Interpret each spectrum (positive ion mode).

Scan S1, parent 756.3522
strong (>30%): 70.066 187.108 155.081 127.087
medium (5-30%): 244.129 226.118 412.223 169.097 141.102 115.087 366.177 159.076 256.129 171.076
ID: Tentative composition C31H50N9O13+. Estimated probability 0.56. CE 35.
Peak formulas, by exact mass: 256.129 = C11H18N3O4+; 244.129 = C10H18N3O4+; 226.118 = C10H16N3O3+; 187.108 = C8H15N2O3+; 171.076 = C7H11N2O3+; 169.097 = C8H13N2O2+; 159.076 = C6H11N2O3+; 155.081 = C7H11N2O2+; 141.102 = C7H13N2O+; 127.087 = C6H11N2O+; 115.087 = C5H11N2O+; 70.066 = C4H8N+

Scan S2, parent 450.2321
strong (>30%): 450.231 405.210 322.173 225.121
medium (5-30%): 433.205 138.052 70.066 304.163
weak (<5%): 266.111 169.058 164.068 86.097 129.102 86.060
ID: Likely formula C19H33N5O6 ([M+Na]+, ion C19H33N5NaO6+). Class: Polypeptides. Estimated probability 0.98. CE 35.
Candidates for C19H33N5O6 [M+Na]+, with the chance of each: CC(C)CC(NC(=O)C(C)N)C(=O)N1CCCC1C(=O)NC(CCC(N)=O)C(=O)O (in silico) 0.14; CCC(C)C(NC(=O)C(C)N)C(=O)N1CCCC1C(=O)NC(CCC(N)=O)C(=O)O (in silico) 0.05; other 0.81
Peak formulas, by exact mass: 450.231 = precursor; 433.205 = C19H30N4NaO6+ (loss of NH3); 304.163 = C11H22N5O5+ (loss of C8H11NaO); 225.121 = C9H18N2NaO3+; 169.058 = C5H10N2NaO3+; 164.068 = C7H11NNaO2+; 138.052 = C5H9NNaO2+; 129.102 = C6H13N2O+; 86.097 = C5H12N+; 86.060 = C4H8NO+; 70.066 = C4H8N+

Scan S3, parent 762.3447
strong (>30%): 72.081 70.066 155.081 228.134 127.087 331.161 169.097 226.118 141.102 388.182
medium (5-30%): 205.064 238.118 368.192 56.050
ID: Tentative composition C30H52N9O12S+. Estimated probability 0.63. CE 35.
Peak formulas, by exact mass: 238.118 = C11H16N3O3+; 228.134 = C10H18N3O3+; 226.118 = C10H16N3O3+; 169.097 = C8H13N2O2+; 155.081 = C7H11N2O2+; 141.102 = C7H13N2O+; 127.087 = C6H11N2O+; 72.081 = C4H10N+; 70.066 = C4H8N+; 56.050 = C3H6N+

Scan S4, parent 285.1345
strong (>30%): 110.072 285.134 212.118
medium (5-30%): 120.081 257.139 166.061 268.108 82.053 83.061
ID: Likely CYCLO(-HIS-PHE), O=C1NC(Cc2cnc[nH]2)C(=O)NC1Cc1ccccc1 or a close isomer (C15H16N4O2, [M+H]+). Estimated probability 0.71. CE 35.
Candidates, with the chance of each: CYCLO(-HIS-PHE), O=C1NC(Cc2cnc[nH]2)C(=O)NC1Cc1ccccc1 as [M+H]+ 0.71; Phe-his, NC(Cc1ccccc1)C(=O)NC(Cc1cnc[nH]1)C(=O)O as [M+H-H2O]+ 0.09; other 0.20
Peak formulas, by exact mass: 285.134 = precursor; 268.108 = C15H14N3O2+ (loss of NH3); 257.139 = C14H17N4O+ (loss of CO); 212.118 = C13H14N3+ (loss of C2H3NO2); 166.061 = C7H8N3O2+ (loss of C8H9N); 120.081 = C8H10N+ (loss of C7H7N3O2); 110.072 = C5H8N3+ (loss of C10H9NO2); 83.061 = C4H7N2+

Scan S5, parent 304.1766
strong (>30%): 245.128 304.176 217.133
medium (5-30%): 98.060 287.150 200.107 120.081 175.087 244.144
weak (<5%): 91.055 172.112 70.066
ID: Likely N=C(N)NCCCC1NC(=O)C(Cc2ccccc2)NC1=O or a close isomer (C15H21N5O2, [M+H]+). Estimated probability 0.75. CE 35.
Candidates for C15H21N5O2 [M+H]+, with the chance of each: N=C(N)NCCCC1NC(=O)C(Cc2ccccc2)NC1=O 0.75; other 0.25
Peak formulas, by exact mass: 304.176 = precursor; 287.150 = C15H19N4O2+ (loss of NH3); 245.128 = C14H17N2O2+ (loss of CH5N3); 244.144 = C14H18N3O+ (loss of CH4N2O); 217.133 = C13H17N2O+ (loss of C2H5N3O); 200.107 = C13H14NO+ (loss of C2H8N4O); 175.087 = C10H11N2O+ (loss of C5H11N3O); 120.081 = C8H10N+ (loss of C7H12N4O2); 98.060 = C5H8NO+; 91.055 = C7H7+

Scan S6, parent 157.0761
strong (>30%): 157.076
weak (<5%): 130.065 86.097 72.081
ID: Likely formula C10H8N2 ([M+H]+, ion C10H9N2+). Estimated probability 0.85. CE 35.
Peak formulas, by exact mass: 157.076 = precursor; 130.065 = C9H8N+ (loss of HCN)

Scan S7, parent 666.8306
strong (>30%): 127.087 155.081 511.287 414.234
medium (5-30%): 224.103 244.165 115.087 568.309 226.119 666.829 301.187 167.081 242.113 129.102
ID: Fragments with one fitting formula: 167.081 C8H11N2O2+, 155.081 C7H11N2O2+, 129.102 C6H13N2O+, 127.087 C6H11N2O+, 115.087 C5H11N2O+. CE 35.

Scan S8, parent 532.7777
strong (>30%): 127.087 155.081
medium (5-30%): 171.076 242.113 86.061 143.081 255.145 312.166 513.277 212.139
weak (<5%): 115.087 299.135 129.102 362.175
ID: Fragments with one fitting formula: 171.076 C7H11N2O3+, 155.081 C7H11N2O2+, 143.081 C6H11N2O2+, 127.087 C6H11N2O+, 86.061 C4H8NO+. CE 35.

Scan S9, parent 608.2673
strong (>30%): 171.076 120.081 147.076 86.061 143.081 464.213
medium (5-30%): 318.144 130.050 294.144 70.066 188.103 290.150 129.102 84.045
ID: Likely formula C26H37N7O10 ([M+H]+, ion C26H38N7O10+). Estimated probability 0.87. CE 35.
Peak formulas, by exact mass: 464.213 = C21H30N5O7+ (loss of C5H8N2O3); 318.144 = C16H20N3O4+; 294.144 = C12H18N6O3+•; 290.150 = C15H20N3O3+; 188.103 = C7H14N3O3+; 171.076 = C7H11N2O3+; 147.076 = C5H11N2O3+; 143.081 = C6H11N2O2+; 130.050 = C5H8NO3+; 129.102 = C6H13N2O+; 120.081 = C8H10N+; 86.061 = C4H8NO+; 84.045 = C4H6NO+; 70.066 = C4H8N+

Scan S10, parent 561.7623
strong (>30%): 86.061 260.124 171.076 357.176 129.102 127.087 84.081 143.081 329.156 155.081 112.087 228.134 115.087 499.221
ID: Fragments with one fitting formula: 171.076 C7H11N2O3+, 155.081 C7H11N2O2+, 143.081 C6H11N2O2+, 129.102 C6H13N2O+, 127.087 C6H11N2O+, 115.087 C5H11N2O+, 112.087 C5H10N3+, 86.061 C4H8NO+, 84.081 C5H10N+. Commonly read as 84.081 (lysine or pipecolate immonium), though other structures fit. CE 35.

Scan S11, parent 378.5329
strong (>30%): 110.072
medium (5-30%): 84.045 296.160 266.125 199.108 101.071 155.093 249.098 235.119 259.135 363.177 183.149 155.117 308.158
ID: Fragments with one fitting formula: 155.093 C6H11N4O+, 110.072 C5H8N3+, 101.071 C4H9N2O+, 84.045 C4H6NO+. Commonly read as 110.072 (histidine immonium), 84.045 (glutamate or glutamine fragment), though other structures fit. CE 35.

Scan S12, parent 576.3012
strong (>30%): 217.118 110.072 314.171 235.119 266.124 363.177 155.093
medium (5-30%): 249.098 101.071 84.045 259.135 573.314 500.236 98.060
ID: Fragments with one fitting formula: 155.093 C6H11N4O+, 110.072 C5H8N3+, 101.071 C4H9N2O+, 98.060 C5H8NO+, 84.045 C4H6NO+. Commonly read as 110.072 (histidine immonium), 84.045 (glutamate or glutamine fragment), though other structures fit. CE 35.

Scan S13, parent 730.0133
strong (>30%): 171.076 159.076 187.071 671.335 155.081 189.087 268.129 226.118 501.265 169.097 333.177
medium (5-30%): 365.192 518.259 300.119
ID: Fragments with one fitting formula: 171.076 C7H11N2O3+, 159.076 C6H11N2O3+, 155.081 C7H11N2O2+. CE 35.

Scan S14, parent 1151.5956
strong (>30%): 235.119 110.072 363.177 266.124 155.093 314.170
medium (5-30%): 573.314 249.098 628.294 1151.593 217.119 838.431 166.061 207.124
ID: Fragments with one fitting formula: 166.061 C7H8N3O2+, 155.093 C6H11N4O+, 110.072 C5H8N3+. Commonly read as 110.072 (histidine immonium), though other structures fit. CE 35.

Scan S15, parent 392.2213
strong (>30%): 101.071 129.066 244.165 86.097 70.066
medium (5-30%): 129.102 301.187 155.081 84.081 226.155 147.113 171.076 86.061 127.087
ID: Candidate ion formulas, none certain: C17H34N3O5S+ (score 0.46, explains 86%). Fragments with one fitting formula: 171.076 C7H11N2O3+, 155.081 C7H11N2O2+, 147.113 C6H15N2O2+, 129.102 C6H13N2O+, 129.066 C5H9N2O2+, 127.087 C6H11N2O+, 101.071 C4H9N2O+, 86.097 C5H12N+, 86.061 C4H8NO+, 84.081 C5H10N+. Commonly read as 86.097 (leucine or isoleucine immonium), 84.081 (lysine or pipecolate immonium), though other structures fit. CE 35.

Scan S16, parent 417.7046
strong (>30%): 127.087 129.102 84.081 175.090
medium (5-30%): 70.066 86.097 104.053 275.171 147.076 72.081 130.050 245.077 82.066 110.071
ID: Fragments with one fitting formula: 147.076 C5H11N2O3+, 130.050 C5H8NO3+, 129.102 C6H13N2O+, 127.087 C6H11N2O+, 110.071 C5H8N3+, 86.097 C5H12N+, 84.081 C5H10N+, 82.066 C5H8N+. Commonly read as 86.097 (leucine or isoleucine immonium), 84.081 (lysine or pipecolate immonium), though other structures fit. CE 35.

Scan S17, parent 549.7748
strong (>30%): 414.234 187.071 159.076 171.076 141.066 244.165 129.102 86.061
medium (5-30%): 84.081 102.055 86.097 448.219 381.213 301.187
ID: Fragments with one fitting formula: 171.076 C7H11N2O3+, 159.076 C6H11N2O3+, 141.066 C6H9N2O2+, 129.102 C6H13N2O+, 102.055 C4H8NO2+, 86.097 C5H12N+, 86.061 C4H8NO+, 84.081 C5H10N+. Commonly read as 86.097 (leucine or isoleucine immonium), 84.081 (lysine or pipecolate immonium), though other structures fit. CE 35.

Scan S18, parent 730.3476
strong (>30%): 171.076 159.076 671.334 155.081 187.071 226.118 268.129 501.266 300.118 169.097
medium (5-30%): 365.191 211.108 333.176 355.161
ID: Fragments with one fitting formula: 171.076 C7H11N2O3+, 159.076 C6H11N2O3+, 155.081 C7H11N2O2+. CE 35.

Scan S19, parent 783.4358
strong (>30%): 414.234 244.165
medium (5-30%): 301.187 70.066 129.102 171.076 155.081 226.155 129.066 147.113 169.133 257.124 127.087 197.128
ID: Tentative composition C34H59N10O11+. Estimated probability 0.50. CE 35.
Peak formulas, by exact mass: 301.187 = C13H25N4O4+; 244.165 = C11H22N3O3+; 226.155 = C11H20N3O2+; 197.128 = C10H17N2O2+; 171.076 = C7H11N2O3+; 169.133 = C9H17N2O+; 155.081 = C7H11N2O2+; 147.113 = C6H15N2O2+; 129.102 = C6H13N2O+; 129.066 = C5H9N2O2+; 127.087 = C6H11N2O+; 70.066 = C4H8N+

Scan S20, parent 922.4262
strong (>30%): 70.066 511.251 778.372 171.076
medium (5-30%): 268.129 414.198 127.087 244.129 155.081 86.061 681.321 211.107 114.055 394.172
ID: Likely formula C39H59N11O15 ([M+H]+, ion C39H60N11O15+). Estimated probability 0.73. CE 35.
Candidates for C39H59N11O15 [M+H]+, with the chance of each: CC(NC(=O)C1CCCN1C(=O)CNC(=O)C1CC(O)CN1C(=O)C1CCCN1C(=O)CNC(=O)C1CC(O)CN1C(=O)C1CCCN1C(=O)CNC(=O)C(N)CO)C(=O)NCC(=O)O (in silico) 0.10; other 0.90
Peak formulas, by exact mass: 268.129 = C12H18N3O4+; 244.129 = C10H18N3O4+; 211.107 = C10H15N2O3+; 171.076 = C7H11N2O3+; 155.081 = C7H11N2O2+; 127.087 = C6H11N2O+; 114.055 = C5H8NO2+; 86.061 = C4H8NO+; 70.066 = C4H8N+

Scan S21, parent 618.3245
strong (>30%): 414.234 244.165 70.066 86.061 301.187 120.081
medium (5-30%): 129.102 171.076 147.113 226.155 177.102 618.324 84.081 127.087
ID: Likely NCCCCC(NC(=O)C1CCCN1C(=O)CNC(=O)C1CC(O)CN1C(=O)C(Cc1ccccc1)NC(=O)CN)C(=O)O or a close isomer (C29H43N7O8, [M+H]+). Estimated probability 0.74. CE 35.
Candidates for C29H43N7O8 [M+H]+, with the chance of each: NCCCCC(NC(=O)C1CCCN1C(=O)CNC(=O)C1CC(O)CN1C(=O)C(Cc1ccccc1)NC(=O)CN)C(=O)O 0.74; other 0.26
Peak formulas, by exact mass: 618.324 = precursor; 414.234 = C18H32N5O6+; 301.187 = C13H25N4O4+; 244.165 = C11H22N3O3+; 226.155 = C11H20N3O2+; 177.102 = C10H13N2O+; 171.076 = C7H11N2O3+; 147.113 = C6H15N2O2+; 129.102 = C6H13N2O+; 127.087 = C6H11N2O+; 120.081 = C8H10N+; 86.061 = C4H8NO+; 84.081 = C5H10N+; 70.066 = C4H8N+

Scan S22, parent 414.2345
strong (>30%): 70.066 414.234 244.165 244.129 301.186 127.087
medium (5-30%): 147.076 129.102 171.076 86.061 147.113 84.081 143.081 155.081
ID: Likely NCCCCC(NC(=O)C1CCCN1C(=O)CNC(=O)C1CC(O)CN1)C(=O)O or a close isomer (C18H31N5O6, [M+H]+). Estimated probability 0.72. CE 35.
Candidates for C18H31N5O6 [M+H]+, with the chance of each: NCCCCC(NC(=O)C1CCCN1C(=O)CNC(=O)C1CC(O)CN1)C(=O)O 0.72; other 0.28
Peak formulas, by exact mass: 414.234 = precursor; 244.165 = C11H22N3O3+ (loss of C7H10N2O3); 244.129 = C10H18N3O4+ (loss of C8H14N2O2); 171.076 = C7H11N2O3+; 155.081 = C7H11N2O2+; 147.113 = C6H15N2O2+; 147.076 = C5H11N2O3+; 143.081 = C6H11N2O2+; 129.102 = C6H13N2O+; 127.087 = C6H11N2O+; 86.061 = C4H8NO+; 84.081 = C5H10N+; 70.066 = C4H8N+

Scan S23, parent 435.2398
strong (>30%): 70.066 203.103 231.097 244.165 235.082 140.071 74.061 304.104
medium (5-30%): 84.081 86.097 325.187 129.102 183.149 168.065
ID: Fragments with one fitting formula: 168.065 C8H10NO3+, 140.071 C7H10NO2+, 129.102 C6H13N2O+, 86.097 C5H12N+, 84.081 C5H10N+. Commonly read as 86.097 (leucine or isoleucine immonium), 84.081 (lysine or pipecolate immonium), though other structures fit. CE 35.

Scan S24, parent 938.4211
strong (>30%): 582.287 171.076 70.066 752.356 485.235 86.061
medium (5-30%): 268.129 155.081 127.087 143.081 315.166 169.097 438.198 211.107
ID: Tentative composition C39H60N11O16+. Estimated probability 0.67. CE 35.
Peak formulas, by exact mass: 268.129 = C12H18N3O4+; 211.107 = C10H15N2O3+; 171.076 = C7H11N2O3+; 169.097 = C8H13N2O2+; 155.081 = C7H11N2O2+; 143.081 = C6H11N2O2+; 127.087 = C6H11N2O+; 86.061 = C4H8NO+; 70.066 = C4H8N+

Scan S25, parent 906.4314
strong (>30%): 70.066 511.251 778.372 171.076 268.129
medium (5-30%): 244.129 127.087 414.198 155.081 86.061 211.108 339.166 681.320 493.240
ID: Tentative composition C39H60N11O14+. Estimated probability 0.52. CE 35.
Peak formulas, by exact mass: 268.129 = C12H18N3O4+; 244.129 = C10H18N3O4+; 211.108 = C10H15N2O3+; 171.076 = C7H11N2O3+; 155.081 = C7H11N2O2+; 127.087 = C6H11N2O+; 86.061 = C4H8NO+; 70.066 = C4H8N+

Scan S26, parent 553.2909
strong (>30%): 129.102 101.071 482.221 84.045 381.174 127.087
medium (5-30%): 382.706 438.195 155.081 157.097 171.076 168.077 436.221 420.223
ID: Fragments with one fitting formula: 171.076 C7H11N2O3+, 168.077 C7H10N3O2+, 157.097 C7H13N2O2+, 155.081 C7H11N2O2+, 129.102 C6H13N2O+, 127.087 C6H11N2O+, 101.071 C4H9N2O+, 84.045 C4H6NO+. Commonly read as 84.045 (glutamate or glutamine fragment), though other structures fit. CE 35.

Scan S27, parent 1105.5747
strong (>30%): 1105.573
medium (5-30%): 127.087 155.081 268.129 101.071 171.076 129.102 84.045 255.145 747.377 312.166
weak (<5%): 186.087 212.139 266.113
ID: Fragments with one fitting formula: 171.076 C7H11N2O3+, 155.081 C7H11N2O2+, 129.102 C6H13N2O+, 127.087 C6H11N2O+, 101.071 C4H9N2O+, 84.045 C4H6NO+. Commonly read as 84.045 (glutamate or glutamine fragment), though other structures fit. CE 35.

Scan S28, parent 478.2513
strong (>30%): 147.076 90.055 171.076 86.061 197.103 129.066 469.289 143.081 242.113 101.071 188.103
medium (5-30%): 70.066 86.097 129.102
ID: Fragments with one fitting formula: 171.076 C7H11N2O3+, 147.076 C5H11N2O3+, 143.081 C6H11N2O2+, 129.102 C6H13N2O+, 129.066 C5H9N2O2+, 101.071 C4H9N2O+, 90.055 C3H8NO2+, 86.097 C5H12N+, 86.061 C4H8NO+. Commonly read as 86.097 (leucine or isoleucine immonium), though other structures fit. CE 35.

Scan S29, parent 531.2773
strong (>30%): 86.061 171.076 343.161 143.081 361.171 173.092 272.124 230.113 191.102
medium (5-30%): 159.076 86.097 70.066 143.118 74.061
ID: Likely formula C22H38N6O9 ([M+H]+, ion C22H39N6O9+). Estimated probability 0.84. CE 35.
Peak formulas, by exact mass: 361.171 = C14H25N4O7+ (loss of C8H14N2O2); 343.161 = C14H23N4O6+ (loss of C8H16N2O3); 272.124 = C11H18N3O5+; 230.113 = C9H16N3O4+; 191.102 = C7H15N2O4+; 173.092 = C7H13N2O3+; 171.076 = C7H11N2O3+; 159.076 = C6H11N2O3+; 143.118 = C7H15N2O+; 143.081 = C6H11N2O2+; 86.097 = C5H12N+; 86.061 = C4H8NO+; 74.061 = C3H8NO+; 70.066 = C4H8N+
